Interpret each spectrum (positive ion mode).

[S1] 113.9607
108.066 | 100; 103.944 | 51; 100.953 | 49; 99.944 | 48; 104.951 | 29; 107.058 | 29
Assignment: Reads as inorganic or metal-containing ion. Observed at 12.5 min.

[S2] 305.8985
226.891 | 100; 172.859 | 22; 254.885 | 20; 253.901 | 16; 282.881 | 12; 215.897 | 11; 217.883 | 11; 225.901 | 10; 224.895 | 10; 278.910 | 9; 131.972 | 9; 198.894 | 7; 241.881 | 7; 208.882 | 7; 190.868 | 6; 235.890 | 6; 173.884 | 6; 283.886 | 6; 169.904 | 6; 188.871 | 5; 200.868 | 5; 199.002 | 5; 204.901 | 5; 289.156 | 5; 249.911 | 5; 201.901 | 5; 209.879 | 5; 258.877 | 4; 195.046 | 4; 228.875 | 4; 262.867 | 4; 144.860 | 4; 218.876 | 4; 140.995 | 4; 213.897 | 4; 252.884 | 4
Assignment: Reads as inorganic or metal-containing ion. Observed at 12.5 min.

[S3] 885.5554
607.254 | 100 "C35H35N4O6+"; 547.234 | 53 "C33H31N4O4+"; 608.260 | 38 "C35H36N4O6+•"; 885.553 | 29 "precursor"; 548.236 | 19; 609.263 | 9; 606.248 | 4; 579.261 | 4; 549.242 | 3; 580.259 | 2; 575.230 | 2; 262.792 | 1; 550.244 | 1; 576.221 | 1; 519.236 | 1; 610.272 | 1; 531.244 | 1
Assignment: Ion C55H73N4O6+, likely [M+H]+ of C55H72N4O6; structure open. Likely class: Tetrapyrroles and derivatives. Observed at 12.1 min.
Possible structures for C55H72N4O6 [M+H]+ (probability): C=CC1=C(C)C2=NC1=CC1=NC(=C(CC)C1=CO)C=c1[nH]c3c(c1C)C(=O)C(C(=O)OC)C=3C1=NC(=C2)C(C)C1CCC(=O)OCC=C(C)CCCC(C)CCCC(C)CCCC(C)C 0.30 | C=CC1=C(C)C2=NC1=CC1=NC(=CC3=NC4=C(C5=NC(=C2)C(C)C5CCC(=O)OCC=C(C)CCCC(C)CCCC(C)CCCC(C)C)C(O)(C(=O)OC)C(=O)C4=C3C)C(CC)=C1C 0.07 | C=CC1=C2C=C3N=C(C=c4[nH]c5c(c4C)C(=O)C(C(=O)OC)C=5C4=NC(=CC(=N2)C1=CO)C(C)C4CCC(=O)OCC=C(C)CCCC(C)CCCC(C)CCCC(C)C)C(CC)=C3C 0.04 | not listed 0.59

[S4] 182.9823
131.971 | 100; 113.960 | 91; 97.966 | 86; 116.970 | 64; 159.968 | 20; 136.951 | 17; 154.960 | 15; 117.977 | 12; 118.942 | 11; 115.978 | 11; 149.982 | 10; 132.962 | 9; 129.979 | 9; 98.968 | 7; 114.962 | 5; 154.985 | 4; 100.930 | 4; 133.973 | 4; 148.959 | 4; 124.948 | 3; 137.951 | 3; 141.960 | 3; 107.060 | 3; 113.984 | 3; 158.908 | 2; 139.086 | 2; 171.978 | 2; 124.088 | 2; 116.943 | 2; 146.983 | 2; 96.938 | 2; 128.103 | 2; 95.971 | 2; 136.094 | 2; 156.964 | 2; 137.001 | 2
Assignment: Reads as inorganic or metal-containing ion. Observed at 12.5 min.

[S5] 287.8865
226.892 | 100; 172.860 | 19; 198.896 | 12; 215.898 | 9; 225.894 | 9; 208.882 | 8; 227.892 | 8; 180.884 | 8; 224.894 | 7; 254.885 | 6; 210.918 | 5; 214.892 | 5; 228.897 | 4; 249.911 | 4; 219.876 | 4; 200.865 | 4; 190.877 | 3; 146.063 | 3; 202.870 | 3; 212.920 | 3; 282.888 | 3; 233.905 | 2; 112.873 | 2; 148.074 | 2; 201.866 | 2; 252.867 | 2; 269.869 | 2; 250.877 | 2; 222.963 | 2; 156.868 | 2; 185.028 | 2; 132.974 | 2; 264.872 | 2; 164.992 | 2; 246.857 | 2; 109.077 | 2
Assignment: Reads as inorganic or metal-containing ion. Observed at 12.6 min.

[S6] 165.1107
124.084 | 100 "C4H11N3Na+ loss of C2H3N"; 148.084 | 13 "C6H11N3Na+ loss of NH3"; 147.088 | 11; 123.079 | 9; 125.081 | 7; 125.067 | 6; 120.080 | 6; 109.072 | 6; 165.109 | 6; 163.120 | 6; 108.079 | 5 "C5H11NNa+ loss of CH3N3"; 132.065 | 5; 120.045 | 4; 105.070 | 4; 146.057 | 4; 150.056 | 4; 163.097 | 3; 107.056 | 3; 122.095 | 3
Assignment: Ion formula probably C6H14N4Na+. This scan alone may not settle the call. Observed at 12.2 min.

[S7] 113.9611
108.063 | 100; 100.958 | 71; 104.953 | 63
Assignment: Reads as inorganic or metal-containing ion. Observed at 12.5 min.

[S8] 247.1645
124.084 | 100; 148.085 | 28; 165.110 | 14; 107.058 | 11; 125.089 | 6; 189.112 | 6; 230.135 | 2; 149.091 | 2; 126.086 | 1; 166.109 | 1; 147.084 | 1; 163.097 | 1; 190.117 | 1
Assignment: Ion formula probably C11H23N2O4+. This scan alone may not settle the call. Observed at 12.2 min.

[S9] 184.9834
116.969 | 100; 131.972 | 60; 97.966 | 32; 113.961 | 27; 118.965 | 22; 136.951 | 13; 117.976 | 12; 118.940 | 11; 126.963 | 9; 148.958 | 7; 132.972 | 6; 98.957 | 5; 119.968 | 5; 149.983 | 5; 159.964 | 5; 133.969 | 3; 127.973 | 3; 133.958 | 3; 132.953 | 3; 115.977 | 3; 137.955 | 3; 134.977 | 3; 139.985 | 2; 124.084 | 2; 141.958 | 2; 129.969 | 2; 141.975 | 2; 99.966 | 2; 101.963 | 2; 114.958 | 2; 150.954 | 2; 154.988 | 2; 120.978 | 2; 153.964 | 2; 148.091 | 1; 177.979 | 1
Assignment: Reads as inorganic or metal-containing ion. Observed at 12.5 min.

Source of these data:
Sample origin: Atta texana
Acquired on: maXis
Study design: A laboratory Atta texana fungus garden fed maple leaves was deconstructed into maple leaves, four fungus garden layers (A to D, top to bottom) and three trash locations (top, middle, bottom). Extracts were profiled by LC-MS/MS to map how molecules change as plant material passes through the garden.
This injection: setting: fungus garden layer C; extract: dichloromethane-methanol (2:1); method: C18 reversed phase LC, maXis Q-TOF, ESI positive; material: fungus garden
Title: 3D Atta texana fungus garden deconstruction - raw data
